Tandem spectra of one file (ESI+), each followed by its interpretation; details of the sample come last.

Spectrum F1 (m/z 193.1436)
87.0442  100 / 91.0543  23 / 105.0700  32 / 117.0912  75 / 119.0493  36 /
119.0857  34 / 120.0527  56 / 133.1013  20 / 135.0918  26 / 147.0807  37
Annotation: By mass alone: 135.0918 C8H11N2+, 117.0912 C6H13O2+. No formula scored well. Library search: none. Eluted at 215 s.

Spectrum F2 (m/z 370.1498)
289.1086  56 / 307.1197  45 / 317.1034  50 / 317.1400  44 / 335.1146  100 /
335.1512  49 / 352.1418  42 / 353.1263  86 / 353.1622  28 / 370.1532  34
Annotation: The ion is C17H24NO8+. This scan alone may not settle the call. Eluted at 215 s.

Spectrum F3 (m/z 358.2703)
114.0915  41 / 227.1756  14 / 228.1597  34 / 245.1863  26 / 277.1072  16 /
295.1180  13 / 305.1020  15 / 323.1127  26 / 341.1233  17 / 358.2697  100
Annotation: [M+H]+ of C18H35N3O4; best candidate, uncertain: 6-[6-(6-aminohexanoylamino)hexanoylamino]hexanoic acid, NCCCCCC(=O)NCCCCCC(=O)NCCCCCC(=O)O. Eluted at 217 s.

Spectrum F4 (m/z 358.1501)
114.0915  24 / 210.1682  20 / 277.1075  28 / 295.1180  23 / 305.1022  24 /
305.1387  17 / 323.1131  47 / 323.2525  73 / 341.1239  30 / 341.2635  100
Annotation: The ion is C16H24NO8+. Eluted at 219 s.
Assigned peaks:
- 341.1239 C16H21O8+ loss of NH3
- 323.1131 C16H19O7+ loss of H2O + NH3
- 305.1022 C16H17O6+ loss of 2 H2O + NH3
- 295.1180 C15H19O6+ loss of CH5NO2
- 277.1075 C15H17O5+ loss of CH7NO3

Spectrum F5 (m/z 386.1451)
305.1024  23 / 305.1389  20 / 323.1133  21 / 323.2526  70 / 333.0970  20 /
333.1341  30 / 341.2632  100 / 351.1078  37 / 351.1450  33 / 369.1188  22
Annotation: Ion C17H24NO9+, likely [M+NH4]+ of C17H20O9; structure open. Some main peaks are unassigned, so the spectrum may be mixed. Eluted at 219 s.

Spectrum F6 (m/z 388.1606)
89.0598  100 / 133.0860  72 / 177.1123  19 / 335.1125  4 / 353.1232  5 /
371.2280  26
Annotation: Ion C17H26NO9+, likely [M+NH4]+ of C17H22O9; structure open. Eluted at 220 s.
Assigned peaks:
- 353.1232 C17H21O8+ loss of H2O + NH3
- 335.1125 C17H19O7+ loss of 2 H2O + NH3
- 177.1123 C8H17O4+
- 89.0598 C4H9O2+

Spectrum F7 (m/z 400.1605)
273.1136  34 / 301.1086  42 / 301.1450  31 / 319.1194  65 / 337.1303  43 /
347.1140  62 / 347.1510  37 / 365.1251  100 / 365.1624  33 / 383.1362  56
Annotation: Ion C18H26NO9+, likely [M+NH4]+ of C18H22O9; structure open. Eluted at 225 s.

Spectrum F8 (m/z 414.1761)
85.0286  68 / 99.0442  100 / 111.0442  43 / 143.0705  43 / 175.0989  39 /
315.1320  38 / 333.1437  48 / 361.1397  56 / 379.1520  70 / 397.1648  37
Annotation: The ion is C19H28NO9+. This scan alone may not settle the call. Eluted at 226 s.
Assigned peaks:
- 315.1320 C14H21NO7+•
- 175.0989 C11H13NO+•
- 143.0705 C7H11O3+
- 111.0442 C6H7O2+
- 99.0442 C5H7O2+
- 85.0286 C4H5O2+

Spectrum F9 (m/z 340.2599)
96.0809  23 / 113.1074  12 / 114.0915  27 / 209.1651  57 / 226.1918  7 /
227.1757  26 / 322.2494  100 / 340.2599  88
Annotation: Likely O=C1CCCCCNC(=O)CCCCCNC(=O)CCCCCN1 (C18H33N3O3, [M+H]+). Eluted at 227 s.
Ranked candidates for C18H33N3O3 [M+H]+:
- O=C1CCCCCNC(=O)CCCCCNC(=O)CCCCCN1 (0.75)
- something else (0.25)
Assigned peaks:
- 340.2599 C18H34N3O3+ precursor
- 322.2494 C18H32N3O2+ loss of H2O
- 227.1757 C12H23N2O2+ loss of C6H11NO
- 226.1918 C12H24N3O+ loss of C6H10O2
- 209.1651 C12H21N2O+ loss of C6H13NO2
- 114.0915 C6H12NO+
- 113.1074 C6H13N2+
- 96.0809 C6H10N+

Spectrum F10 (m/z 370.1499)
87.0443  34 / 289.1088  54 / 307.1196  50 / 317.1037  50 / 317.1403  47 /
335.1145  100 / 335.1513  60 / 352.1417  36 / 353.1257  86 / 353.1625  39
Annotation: Ion C17H24NO8+, likely [M+NH4]+ of C17H20O8; structure open. Eluted at 227 s.

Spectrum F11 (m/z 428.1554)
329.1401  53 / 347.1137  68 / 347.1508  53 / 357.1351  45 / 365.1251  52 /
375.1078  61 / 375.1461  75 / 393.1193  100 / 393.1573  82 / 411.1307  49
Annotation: Ion C19H26NO10+, likely [M+NH4]+ of C19H22O10; structure open. Eluted at 227 s.
Assigned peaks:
- 393.1193 C19H21O9+ loss of H2O + NH3
- 375.1078 C19H19O8+ loss of 2 H2O + NH3
- 347.1137 C18H19O7+ loss of CH7NO3

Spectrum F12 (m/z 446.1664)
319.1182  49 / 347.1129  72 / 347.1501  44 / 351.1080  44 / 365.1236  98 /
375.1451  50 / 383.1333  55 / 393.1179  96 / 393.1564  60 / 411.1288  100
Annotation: Ion C19H28NO11+, likely [M+NH4]+ of C19H24O11; structure open. Eluted at 228 s.
Assigned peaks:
- 411.1288 C19H23O10+ loss of H2O + NH3
- 393.1179 C19H21O9+ loss of 2 H2O + NH3
- 383.1333 C18H23O9+ loss of CH5NO2
- 365.1236 C18H21O8+ loss of CH7NO3
- 351.1080 C17H19O8+ loss of C2H9NO3
- 347.1129 C18H19O7+ loss of CH9NO4
- 319.1182 C17H19O6+ loss of C2H9NO5

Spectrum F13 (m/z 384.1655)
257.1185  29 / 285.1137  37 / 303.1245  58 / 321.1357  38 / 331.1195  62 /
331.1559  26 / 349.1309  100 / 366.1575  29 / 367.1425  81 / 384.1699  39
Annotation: The ion is C18H26NO8+. This ion alone may not settle the call. Eluted at 229 s.

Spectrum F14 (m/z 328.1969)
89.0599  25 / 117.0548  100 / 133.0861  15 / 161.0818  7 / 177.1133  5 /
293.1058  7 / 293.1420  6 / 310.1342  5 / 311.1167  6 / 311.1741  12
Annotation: [M+NH4]+ of C13H26O8; a weak lead is COC(=O)COCCOCCOCCOCCOCCO or something close to it. Eluted at 230 s.
Ranked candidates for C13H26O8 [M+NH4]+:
- COC(=O)COCCOCCOCCOCCOCCO (0.24)
- something else (0.76)
Assigned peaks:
- 177.1133 C8H17O4+ loss of C5H13NO4
- 161.0818 C7H13O4+ loss of C6H17NO4
- 117.0548 C5H9O3+
- 89.0599 C4H9O2+

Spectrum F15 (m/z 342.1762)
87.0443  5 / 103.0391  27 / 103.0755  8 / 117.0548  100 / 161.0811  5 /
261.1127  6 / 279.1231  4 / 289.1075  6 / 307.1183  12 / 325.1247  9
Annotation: [M+NH4]+ of C13H24O9; a weak lead is COC(=O)COCCOCCOCCOCCOCC(=O)O or something close to it. Likely class: Carboxylic acids and derivatives. Eluted at 230 s.
Ranked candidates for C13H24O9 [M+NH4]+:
- COC(=O)COCCOCCOCCOCCOCC(=O)O (0.24)
- something else (0.76)
Assigned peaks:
- 161.0811 C7H13O4+ loss of C6H15NO5
- 117.0548 C5H9O3+
- 103.0755 C5H11O2+
- 103.0391 C4H7O3+
- 87.0443 C4H7O2+

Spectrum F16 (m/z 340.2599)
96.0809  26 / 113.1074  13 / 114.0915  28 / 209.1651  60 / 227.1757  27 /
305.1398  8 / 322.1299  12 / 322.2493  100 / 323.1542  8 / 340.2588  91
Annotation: [M+H]+ of C18H33N3O3; best candidate, uncertain: O=C1CCCCCNC(=O)CCCCCNC(=O)CCCCCN1. Eluted at 232 s.
Ranked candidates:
- O=C1CCCCCNC(=O)CCCCCNC(=O)CCCCCN1 as [M+H]+ (0.68)
- 6-[6-(6-aminohexanoylamino)hexanoylamino]hexanoic acid, NCCCCCC(=O)NCCCCCC(=O)NCCCCCC(=O)O as [M+H-H2O]+ (0.03)
- something else (0.29)
Assigned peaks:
- 340.2588 C18H34N3O3+ precursor
- 322.2493 C18H32N3O2+ loss of H2O
- 227.1757 C12H23N2O2+ loss of C6H11NO
- 209.1651 C12H21N2O+ loss of C6H13NO2
- 114.0915 C6H12NO+
- 113.1074 C6H13N2+
- 96.0809 C6H10N+

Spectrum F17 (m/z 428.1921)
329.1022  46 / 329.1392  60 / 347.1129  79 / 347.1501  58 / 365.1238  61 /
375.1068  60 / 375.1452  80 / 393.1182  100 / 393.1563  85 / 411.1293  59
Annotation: Ion C20H30NO9+, likely [M+NH4]+ of C20H26O9; structure open. Eluted at 234 s.
Assigned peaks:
- 375.1452 C20H23O7+ loss of 2 H2O + NH3
- 365.1238 C18H21O8+ loss of C2H9NO
- 347.1501 C19H23O6+ loss of CH7NO3
- 347.1129 C18H19O7+ loss of C2H11NO2
- 329.1392 C19H21O5+ loss of CH9NO4
- 329.1022 C18H17O6+ loss of C2H13NO3

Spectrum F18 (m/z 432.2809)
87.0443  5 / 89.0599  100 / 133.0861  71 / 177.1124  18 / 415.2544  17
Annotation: Likely Nonaethylene glycol, OCCOCCOCCOCCOCCOCCOCCOCCOCCO (C18H38O10, [M+NH4]+). Likely class: Organooxygen compounds. Eluted at 235 s.
Ranked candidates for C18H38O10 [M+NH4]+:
- Nonaethylene glycol, OCCOCCOCCOCCOCCOCCOCCOCCOCCO (0.88)
- something else (0.12)
Assigned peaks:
- 415.2544 C18H39O10+ loss of NH3
- 177.1124 C8H17O4+ (*CCOCCOCCOCCO)
- 89.0599 C4H9O2+ (*CCOCCO)
- 87.0443 C4H7O2+

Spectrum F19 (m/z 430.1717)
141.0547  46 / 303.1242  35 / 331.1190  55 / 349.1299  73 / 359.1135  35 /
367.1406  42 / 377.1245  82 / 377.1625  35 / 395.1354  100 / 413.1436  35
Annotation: Ion C19H28NO10+, likely [M+NH4]+ of C19H24O10; structure open. Eluted at 235 s.

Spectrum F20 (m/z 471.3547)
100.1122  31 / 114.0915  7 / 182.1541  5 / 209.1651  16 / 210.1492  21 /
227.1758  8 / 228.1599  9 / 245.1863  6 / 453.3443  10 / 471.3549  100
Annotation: [M+H]+ of C24H46N4O5; a weak lead is NCCCCCCNC(=O)CCCCC(=O)NCCCCCCNC(=O)CCCCC(=O)O or something close to it. Eluted at 236 s.
Ranked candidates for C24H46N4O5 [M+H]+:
- NCCCCCCNC(=O)CCCCC(=O)NCCCCCCNC(=O)CCCCC(=O)O (0.39)
- something else (0.61)
Assigned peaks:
- 471.3549 C24H47N4O5+ precursor
- 453.3443 C24H45N4O4+ loss of H2O
- 245.1863 C12H25N2O3+
- 228.1599 C12H22NO3+
- 227.1758 C12H23N2O2+
- 210.1492 C12H20NO2+
- 209.1651 C12H21N2O+
- 182.1541 C11H20NO+
- 114.0915 C6H12NO+
- 100.1122 C6H14N+

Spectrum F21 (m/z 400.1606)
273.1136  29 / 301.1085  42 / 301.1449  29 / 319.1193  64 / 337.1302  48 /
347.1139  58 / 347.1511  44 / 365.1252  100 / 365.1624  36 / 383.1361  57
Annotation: Ion C18H26NO9+, likely [M+NH4]+ of C18H22O9; structure open. Eluted at 237 s.

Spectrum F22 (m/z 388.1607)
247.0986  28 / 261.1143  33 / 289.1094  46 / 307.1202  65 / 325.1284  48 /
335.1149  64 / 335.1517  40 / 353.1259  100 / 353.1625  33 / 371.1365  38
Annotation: The ion is C17H26NO9+. This scan alone may not settle the call. Eluted at 237 s.

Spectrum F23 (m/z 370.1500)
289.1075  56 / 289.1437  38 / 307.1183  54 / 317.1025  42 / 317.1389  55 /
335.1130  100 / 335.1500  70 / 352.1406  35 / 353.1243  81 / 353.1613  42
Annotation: Ion C17H24NO8+, likely [M+NH4]+ of C17H20O8; structure open. Eluted at 238 s.
Assigned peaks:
- 353.1243 C17H21O8+ loss of NH3
- 335.1130 C17H19O7+ loss of H2O + NH3
- 317.1025 C17H17O6+ loss of 2 H2O + NH3
- 307.1183 C16H19O6+ loss of CH5NO2
- 289.1075 C16H17O5+ loss of CH7NO3

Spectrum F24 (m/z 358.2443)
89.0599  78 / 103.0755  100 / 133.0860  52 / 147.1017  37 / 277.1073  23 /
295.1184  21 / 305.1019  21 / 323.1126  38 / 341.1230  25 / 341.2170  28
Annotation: [M+NH4]+ of C15H32O8; a weak lead is COCCOCCOCCOCCOCCOCCOCCO or something close to it. Likely class: Organooxygen compounds. Eluted at 239 s.
Ranked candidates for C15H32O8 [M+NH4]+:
- COCCOCCOCCOCCOCCOCCOCCO (0.40)
- something else (0.60)
Assigned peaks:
- 341.2170 C15H33O8+ loss of NH3
- 147.1017 C7H15O3+
- 103.0755 C5H11O2+
- 89.0599 C4H9O2+

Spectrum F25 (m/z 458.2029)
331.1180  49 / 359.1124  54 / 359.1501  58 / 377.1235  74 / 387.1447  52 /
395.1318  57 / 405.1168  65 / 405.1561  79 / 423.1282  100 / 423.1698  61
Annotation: Ion C21H32NO10+, likely [M+NH4]+ of C21H28O10; structure open. Eluted at 240 s.
Assigned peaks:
- 405.1561 C21H25O8+ loss of 2 H2O + NH3
- 387.1447 C21H23O7+ loss of H9NO3
- 377.1235 C19H21O8+ loss of C2H11NO2
- 359.1501 C20H23O6+ loss of CH9NO4
- 359.1124 C19H19O7+ loss of C2H13NO3
- 331.1180 C18H19O6+ loss of C3H13NO4

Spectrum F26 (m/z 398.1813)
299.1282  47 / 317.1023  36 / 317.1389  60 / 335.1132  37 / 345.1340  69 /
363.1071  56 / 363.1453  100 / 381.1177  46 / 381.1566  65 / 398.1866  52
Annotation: Mass differences fit H2O + NH3 to 363.1453. No formula scored well. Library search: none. Eluted at 240 s.

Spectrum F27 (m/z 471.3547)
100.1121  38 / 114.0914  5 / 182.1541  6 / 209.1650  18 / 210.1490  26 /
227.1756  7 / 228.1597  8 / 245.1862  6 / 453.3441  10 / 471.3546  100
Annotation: [M+H]+ of C24H46N4O5; a weak lead is NCCCCCCNC(=O)CCCCC(=O)NCCCCCCNC(=O)CCCCC(=O)O or something close to it. Eluted at 242 s.
Ranked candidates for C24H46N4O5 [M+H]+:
- NCCCCCCNC(=O)CCCCC(=O)NCCCCCCNC(=O)CCCCC(=O)O (0.40)
- something else (0.60)
Assigned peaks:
- 471.3546 C24H47N4O5+ precursor
- 453.3441 C24H45N4O4+ loss of H2O
- 245.1862 C12H25N2O3+
- 228.1597 C12H22NO3+
- 227.1756 C12H23N2O2+
- 210.1490 C12H20NO2+
- 209.1650 C12H21N2O+
- 182.1541 C11H20NO+
- 114.0914 C6H12NO+
- 100.1121 C6H14N+

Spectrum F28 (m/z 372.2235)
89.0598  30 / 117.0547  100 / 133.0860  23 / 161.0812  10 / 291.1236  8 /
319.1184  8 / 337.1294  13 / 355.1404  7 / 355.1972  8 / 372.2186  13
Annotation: [M+NH4]+ of C15H30O9; a weak lead is COC(=O)COCCOCCOCCOCCOCCOCCO or something close to it. Likely class: Carboxylic acids and derivatives. Eluted at 243 s.
Ranked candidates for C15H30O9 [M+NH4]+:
- COC(=O)COCCOCCOCCOCCOCCOCCO (0.17)
- O=C(O)CCOCCOCCOCCOCCOCCOCCO (0.04)
- something else (0.79)
Assigned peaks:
- 355.1972 C15H31O9+ loss of NH3
- 161.0812 C7H13O4+
- 117.0547 C5H9O3+
- 89.0598 C4H9O2+

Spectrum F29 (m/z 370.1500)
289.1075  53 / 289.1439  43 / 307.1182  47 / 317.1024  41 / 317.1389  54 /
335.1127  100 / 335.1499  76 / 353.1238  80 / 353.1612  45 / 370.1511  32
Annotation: Ion C17H24NO8+, likely [M+NH4]+ of C17H20O8; structure open. Eluted at 244 s.
Assigned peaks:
- 370.1511 C17H24NO8+ precursor
- 353.1238 C17H21O8+ loss of NH3
- 335.1127 C17H19O7+ loss of H2O + NH3
- 317.1024 C17H17O6+ loss of 2 H2O + NH3
- 307.1182 C16H19O6+ loss of CH5NO2
- 289.1075 C16H17O5+ loss of CH7NO3

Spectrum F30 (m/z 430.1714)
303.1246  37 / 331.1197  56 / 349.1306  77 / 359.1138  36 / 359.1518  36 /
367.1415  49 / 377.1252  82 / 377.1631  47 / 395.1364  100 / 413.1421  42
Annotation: The ion is C19H28NO10+. This scan alone may not settle the call. Eluted at 247 s.

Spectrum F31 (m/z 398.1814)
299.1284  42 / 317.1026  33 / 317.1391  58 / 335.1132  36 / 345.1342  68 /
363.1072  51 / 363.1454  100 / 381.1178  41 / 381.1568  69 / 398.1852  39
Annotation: Ion C19H28NO8+, likely [M+NH4]+ of C19H24O8; structure open. Eluted at 247 s.
Assigned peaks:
- 398.1852 C19H28NO8+ precursor
- 345.1342 C19H21O6+ loss of 2 H2O + NH3
- 335.1132 C17H19O7+ loss of C2H9NO
- 317.1391 C18H21O5+ loss of CH7NO3
- 317.1026 C17H17O6+ loss of C2H11NO2
- 299.1284 C18H19O4+ loss of CH9NO4

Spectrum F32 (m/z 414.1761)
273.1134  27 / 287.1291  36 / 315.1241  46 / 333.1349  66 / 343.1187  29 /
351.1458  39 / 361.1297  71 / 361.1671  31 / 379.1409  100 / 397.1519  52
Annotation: Ion C19H28NO9+, likely [M+NH4]+ of C19H24O9; structure open. Eluted at 250 s.

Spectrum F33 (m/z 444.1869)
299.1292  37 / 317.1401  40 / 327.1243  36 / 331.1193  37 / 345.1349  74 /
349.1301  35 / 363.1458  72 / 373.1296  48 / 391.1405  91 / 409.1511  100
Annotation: Ion C20H30NO10+, likely [M+NH4]+ of C20H26O10; structure open. Eluted at 252 s.

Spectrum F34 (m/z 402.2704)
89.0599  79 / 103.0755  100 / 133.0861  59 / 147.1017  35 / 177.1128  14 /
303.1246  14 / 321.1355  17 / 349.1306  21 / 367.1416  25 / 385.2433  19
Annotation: [M+NH4]+ of C17H36O9; a weak lead is COCCOCCOCCOCCOCCOCCOCCOCCO or something close to it. Eluted at 255 s.
Ranked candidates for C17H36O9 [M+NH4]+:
- COCCOCCOCCOCCOCCOCCOCCOCCO (0.35)
- something else (0.65)
Assigned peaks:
- 385.2433 C17H37O9+ loss of NH3
- 177.1128 C8H17O4+
- 147.1017 C7H15O3+
- 103.0755 C5H11O2+
- 89.0599 C4H9O2+

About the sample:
Source given for the study: environmental samples
Acquired on: Q Exactive
Study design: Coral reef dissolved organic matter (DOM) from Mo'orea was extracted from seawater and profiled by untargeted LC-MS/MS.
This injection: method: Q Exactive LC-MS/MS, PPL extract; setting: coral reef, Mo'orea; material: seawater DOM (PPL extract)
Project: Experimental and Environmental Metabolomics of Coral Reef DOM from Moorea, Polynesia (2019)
